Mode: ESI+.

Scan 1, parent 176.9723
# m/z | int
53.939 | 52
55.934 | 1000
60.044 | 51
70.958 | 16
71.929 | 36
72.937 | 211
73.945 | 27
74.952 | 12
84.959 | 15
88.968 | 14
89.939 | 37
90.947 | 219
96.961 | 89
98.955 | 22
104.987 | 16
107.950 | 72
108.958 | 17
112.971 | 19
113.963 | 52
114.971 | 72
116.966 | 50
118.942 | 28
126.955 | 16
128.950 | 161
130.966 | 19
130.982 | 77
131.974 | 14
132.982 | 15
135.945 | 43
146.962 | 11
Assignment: Reads as inorganic or metal-containing ion. Confidence 0.80. Eluted at 18.6 min.

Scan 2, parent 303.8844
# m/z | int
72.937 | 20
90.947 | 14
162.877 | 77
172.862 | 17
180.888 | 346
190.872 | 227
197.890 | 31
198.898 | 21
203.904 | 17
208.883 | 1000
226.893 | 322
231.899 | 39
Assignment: Reads as inorganic or metal-containing ion. Confidence 0.80. Eluted at 18.6 min.

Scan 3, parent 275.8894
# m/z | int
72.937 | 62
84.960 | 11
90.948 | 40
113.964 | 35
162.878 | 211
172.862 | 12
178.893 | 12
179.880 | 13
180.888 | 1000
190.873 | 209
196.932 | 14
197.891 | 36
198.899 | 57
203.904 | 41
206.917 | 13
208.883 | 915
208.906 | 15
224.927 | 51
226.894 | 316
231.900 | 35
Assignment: Reads as inorganic or metal-containing ion. Confidence 0.80. Eluted at 18.6 min.

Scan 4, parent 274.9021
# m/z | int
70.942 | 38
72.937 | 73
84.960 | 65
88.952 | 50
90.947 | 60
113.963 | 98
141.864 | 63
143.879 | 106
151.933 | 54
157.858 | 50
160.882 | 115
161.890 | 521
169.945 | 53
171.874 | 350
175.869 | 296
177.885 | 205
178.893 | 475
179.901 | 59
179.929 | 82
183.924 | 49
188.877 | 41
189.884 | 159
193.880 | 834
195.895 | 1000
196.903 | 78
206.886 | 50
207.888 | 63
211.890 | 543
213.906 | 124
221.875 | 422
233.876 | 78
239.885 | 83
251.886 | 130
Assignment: Reads as inorganic or metal-containing ion. Confidence 0.80. Eluted at 18.7 min.

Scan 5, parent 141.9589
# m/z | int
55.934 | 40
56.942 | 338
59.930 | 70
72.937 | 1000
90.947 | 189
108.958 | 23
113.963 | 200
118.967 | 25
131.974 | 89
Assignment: Reads as inorganic or metal-containing ion. Confidence 0.80. Eluted at 18.6 min.

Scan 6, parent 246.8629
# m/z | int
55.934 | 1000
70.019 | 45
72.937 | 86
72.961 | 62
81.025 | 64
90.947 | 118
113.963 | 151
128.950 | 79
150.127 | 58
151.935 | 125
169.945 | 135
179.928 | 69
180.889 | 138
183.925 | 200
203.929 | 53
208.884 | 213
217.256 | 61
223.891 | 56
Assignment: Reads as inorganic or metal-containing ion. Confidence 0.80. Eluted at 18.6 min.

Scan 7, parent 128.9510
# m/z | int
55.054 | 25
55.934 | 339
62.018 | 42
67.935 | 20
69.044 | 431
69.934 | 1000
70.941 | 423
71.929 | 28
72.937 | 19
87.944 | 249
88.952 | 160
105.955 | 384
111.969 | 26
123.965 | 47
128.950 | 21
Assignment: Reads as inorganic or metal-containing ion. Confidence 0.80. Eluted at 18.6 min.

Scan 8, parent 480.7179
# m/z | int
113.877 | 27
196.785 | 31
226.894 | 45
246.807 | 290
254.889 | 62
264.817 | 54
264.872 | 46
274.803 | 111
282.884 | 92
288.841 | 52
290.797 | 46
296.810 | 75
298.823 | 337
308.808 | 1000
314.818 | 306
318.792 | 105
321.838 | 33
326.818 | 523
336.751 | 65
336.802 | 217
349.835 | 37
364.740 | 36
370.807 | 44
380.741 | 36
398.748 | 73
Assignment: Reads as inorganic or metal-containing ion. Confidence 0.80. Eluted at 18.7 min.

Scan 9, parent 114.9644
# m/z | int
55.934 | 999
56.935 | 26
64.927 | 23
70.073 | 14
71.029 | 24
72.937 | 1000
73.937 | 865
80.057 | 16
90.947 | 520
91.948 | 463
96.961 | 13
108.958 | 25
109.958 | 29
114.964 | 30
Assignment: Reads as inorganic or metal-containing ion. A better scan would help confirm this. Confidence 0.78. Eluted at 18.6 min.

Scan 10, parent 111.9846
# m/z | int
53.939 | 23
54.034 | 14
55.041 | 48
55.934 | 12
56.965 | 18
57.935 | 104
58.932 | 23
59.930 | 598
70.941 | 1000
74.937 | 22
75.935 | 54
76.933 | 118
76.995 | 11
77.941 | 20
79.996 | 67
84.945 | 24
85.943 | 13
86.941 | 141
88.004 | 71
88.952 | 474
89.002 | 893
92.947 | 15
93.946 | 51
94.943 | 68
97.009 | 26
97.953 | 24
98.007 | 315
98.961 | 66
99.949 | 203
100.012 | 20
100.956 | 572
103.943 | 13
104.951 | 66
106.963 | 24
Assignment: Reads as inorganic or metal-containing ion. Confidence 0.80. Eluted at 18.6 min.

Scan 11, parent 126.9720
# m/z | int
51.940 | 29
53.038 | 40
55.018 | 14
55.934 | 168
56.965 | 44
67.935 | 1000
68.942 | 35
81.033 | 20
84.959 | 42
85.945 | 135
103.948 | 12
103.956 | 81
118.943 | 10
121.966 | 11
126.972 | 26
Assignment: Reads as inorganic or metal-containing ion. Confidence 0.80. Eluted at 18.6 min.

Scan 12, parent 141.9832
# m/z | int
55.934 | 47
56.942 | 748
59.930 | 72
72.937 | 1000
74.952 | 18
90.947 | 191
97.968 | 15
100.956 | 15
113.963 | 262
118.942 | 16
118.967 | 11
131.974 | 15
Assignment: Reads as inorganic or metal-containing ion. Confidence 0.80. Eluted at 18.6 min.

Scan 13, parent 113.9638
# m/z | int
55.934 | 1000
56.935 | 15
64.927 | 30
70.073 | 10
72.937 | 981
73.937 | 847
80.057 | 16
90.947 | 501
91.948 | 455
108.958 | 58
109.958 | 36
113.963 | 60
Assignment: Reads as inorganic or metal-containing ion. Confidence 0.80. Eluted at 18.6 min.

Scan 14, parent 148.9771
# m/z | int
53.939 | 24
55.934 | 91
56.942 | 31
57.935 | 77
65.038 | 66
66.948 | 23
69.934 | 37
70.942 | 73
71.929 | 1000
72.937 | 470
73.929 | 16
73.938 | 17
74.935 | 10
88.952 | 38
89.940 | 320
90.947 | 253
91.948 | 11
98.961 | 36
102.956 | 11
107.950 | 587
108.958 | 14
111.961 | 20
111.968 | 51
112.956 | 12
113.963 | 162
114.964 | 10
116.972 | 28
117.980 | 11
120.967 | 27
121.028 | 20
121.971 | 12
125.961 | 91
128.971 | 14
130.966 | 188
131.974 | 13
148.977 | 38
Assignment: Reads as inorganic or metal-containing ion. Confidence 0.80. Eluted at 18.7 min.

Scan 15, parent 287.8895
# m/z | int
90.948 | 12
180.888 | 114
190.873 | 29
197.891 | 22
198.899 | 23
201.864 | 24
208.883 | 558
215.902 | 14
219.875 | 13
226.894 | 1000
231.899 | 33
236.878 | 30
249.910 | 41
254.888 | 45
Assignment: Reads as inorganic or metal-containing ion. Confidence 0.80. Eluted at 18.7 min.

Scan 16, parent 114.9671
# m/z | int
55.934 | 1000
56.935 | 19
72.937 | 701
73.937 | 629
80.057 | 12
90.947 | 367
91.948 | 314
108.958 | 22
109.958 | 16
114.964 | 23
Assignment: Reads as inorganic or metal-containing ion. Confidence 0.80. Eluted at 18.7 min.

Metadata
Organism or sample type: Piper fimbriulatum
Method: Orbitrap ID-X, LC-MS/MS
Dataset: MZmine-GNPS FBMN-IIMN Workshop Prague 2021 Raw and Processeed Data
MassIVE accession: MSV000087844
